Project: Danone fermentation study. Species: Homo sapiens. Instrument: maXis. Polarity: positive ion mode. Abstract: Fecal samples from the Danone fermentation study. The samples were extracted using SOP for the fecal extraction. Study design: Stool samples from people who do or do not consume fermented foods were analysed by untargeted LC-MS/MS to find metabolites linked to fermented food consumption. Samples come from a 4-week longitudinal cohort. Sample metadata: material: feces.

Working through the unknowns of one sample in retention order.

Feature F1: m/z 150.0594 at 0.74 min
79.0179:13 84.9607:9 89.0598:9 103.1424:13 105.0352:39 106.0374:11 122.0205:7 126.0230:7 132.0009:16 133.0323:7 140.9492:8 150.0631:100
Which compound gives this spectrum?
Precursor loses NH3 to 133.0323. By mass alone: 89.0598 C4H9O2+. Formula: undetermined. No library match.

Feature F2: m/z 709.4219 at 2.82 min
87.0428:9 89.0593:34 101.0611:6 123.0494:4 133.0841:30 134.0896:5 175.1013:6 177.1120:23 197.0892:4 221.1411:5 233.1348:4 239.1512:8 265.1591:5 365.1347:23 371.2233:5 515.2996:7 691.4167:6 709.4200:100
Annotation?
Ion formula probably C31H65O17+. This scan alone may not settle the call.

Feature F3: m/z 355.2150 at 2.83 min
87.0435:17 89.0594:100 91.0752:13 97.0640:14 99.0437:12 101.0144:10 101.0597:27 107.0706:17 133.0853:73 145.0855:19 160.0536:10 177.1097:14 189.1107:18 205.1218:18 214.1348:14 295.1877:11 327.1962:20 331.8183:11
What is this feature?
By mass alone: 107.0706 C4H11O3+, 101.0597 C5H9O2+, 91.0752 C4H11O2+, 89.0594 C4H9O2+, 87.0435 C4H7O2+. Formula: undetermined. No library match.

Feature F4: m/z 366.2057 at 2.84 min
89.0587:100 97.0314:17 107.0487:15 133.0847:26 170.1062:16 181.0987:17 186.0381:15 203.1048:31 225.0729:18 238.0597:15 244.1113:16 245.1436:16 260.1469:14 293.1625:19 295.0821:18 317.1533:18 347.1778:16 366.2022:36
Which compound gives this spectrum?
By mass alone: 89.0587 C4H9O2+. Formula: undetermined. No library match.

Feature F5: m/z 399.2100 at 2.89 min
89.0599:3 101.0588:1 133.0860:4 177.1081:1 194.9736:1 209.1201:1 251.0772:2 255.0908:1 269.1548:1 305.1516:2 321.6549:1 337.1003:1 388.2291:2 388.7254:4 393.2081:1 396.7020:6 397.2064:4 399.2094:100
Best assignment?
By mass alone: 133.0860 C6H13O3+, 89.0599 C4H9O2+. Formula: undetermined. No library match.

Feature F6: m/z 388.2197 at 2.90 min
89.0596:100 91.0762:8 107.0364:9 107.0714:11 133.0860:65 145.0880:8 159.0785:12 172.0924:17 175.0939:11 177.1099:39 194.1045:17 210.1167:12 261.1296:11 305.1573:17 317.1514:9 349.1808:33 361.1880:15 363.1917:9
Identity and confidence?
By mass alone: 133.0860 C6H13O3+, 89.0596 C4H9O2+. Formula: undetermined. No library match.

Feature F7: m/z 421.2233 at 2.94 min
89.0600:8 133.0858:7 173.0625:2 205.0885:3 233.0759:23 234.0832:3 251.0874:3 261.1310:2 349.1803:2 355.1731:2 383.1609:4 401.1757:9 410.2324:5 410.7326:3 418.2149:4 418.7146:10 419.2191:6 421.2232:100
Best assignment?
By mass alone: 133.0858 C6H13O3+, 89.0600 C4H9O2+. Formula: undetermined. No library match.

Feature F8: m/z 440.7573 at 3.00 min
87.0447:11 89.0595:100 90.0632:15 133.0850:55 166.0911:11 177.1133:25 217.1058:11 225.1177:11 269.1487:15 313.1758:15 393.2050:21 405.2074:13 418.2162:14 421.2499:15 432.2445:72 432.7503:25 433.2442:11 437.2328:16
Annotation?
By mass alone: 89.0595 C4H9O2+, 87.0447 C4H7O2+. Formula: undetermined. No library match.

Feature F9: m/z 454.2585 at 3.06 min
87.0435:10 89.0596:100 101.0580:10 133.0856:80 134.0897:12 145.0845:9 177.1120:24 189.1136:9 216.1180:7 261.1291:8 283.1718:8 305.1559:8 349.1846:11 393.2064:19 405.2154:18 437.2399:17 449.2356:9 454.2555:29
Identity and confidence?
By mass alone: 89.0596 C4H9O2+, 87.0435 C4H7O2+. Formula: undetermined. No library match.

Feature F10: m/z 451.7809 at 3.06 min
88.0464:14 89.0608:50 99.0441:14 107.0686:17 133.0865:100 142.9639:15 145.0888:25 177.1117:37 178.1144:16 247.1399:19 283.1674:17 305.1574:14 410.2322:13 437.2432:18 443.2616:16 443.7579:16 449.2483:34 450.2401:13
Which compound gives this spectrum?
By mass alone: 133.0865 C6H13O3+, 99.0441 C5H7O2+. Formula: undetermined. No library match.

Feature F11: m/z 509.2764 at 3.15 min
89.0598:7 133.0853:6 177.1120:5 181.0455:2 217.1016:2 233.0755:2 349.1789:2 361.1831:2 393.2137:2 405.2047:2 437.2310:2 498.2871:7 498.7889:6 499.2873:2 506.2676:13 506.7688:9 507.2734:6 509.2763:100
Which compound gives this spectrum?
By mass alone: 89.0598 C4H9O2+. Formula: undetermined. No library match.

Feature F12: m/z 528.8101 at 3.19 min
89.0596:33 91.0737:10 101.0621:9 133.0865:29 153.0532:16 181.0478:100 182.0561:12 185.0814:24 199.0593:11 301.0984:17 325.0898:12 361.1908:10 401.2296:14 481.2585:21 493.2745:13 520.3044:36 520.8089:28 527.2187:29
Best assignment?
By mass alone: 133.0865 C6H13O3+, 89.0596 C4H9O2+. Formula: undetermined. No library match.

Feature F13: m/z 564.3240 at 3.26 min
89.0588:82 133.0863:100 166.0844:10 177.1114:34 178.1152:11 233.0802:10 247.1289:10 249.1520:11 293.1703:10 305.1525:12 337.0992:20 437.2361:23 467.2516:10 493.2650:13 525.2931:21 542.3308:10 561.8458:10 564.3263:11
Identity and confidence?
By mass alone: 133.0863 C6H13O3+, 89.0588 C4H9O2+. Formula: undetermined. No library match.

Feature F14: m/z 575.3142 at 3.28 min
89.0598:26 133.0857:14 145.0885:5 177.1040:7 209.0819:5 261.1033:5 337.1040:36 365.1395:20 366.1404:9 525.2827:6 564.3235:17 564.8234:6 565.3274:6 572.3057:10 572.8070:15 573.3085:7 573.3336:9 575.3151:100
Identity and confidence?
By mass alone: 89.0598 C4H9O2+. Formula: undetermined. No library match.

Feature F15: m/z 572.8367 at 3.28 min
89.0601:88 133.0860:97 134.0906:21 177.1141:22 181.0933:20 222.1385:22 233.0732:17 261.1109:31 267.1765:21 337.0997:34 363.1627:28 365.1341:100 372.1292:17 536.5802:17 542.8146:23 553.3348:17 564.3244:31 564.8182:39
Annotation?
By mass alone: 133.0860 C6H13O3+, 89.0601 C4H9O2+. Formula: undetermined. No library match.
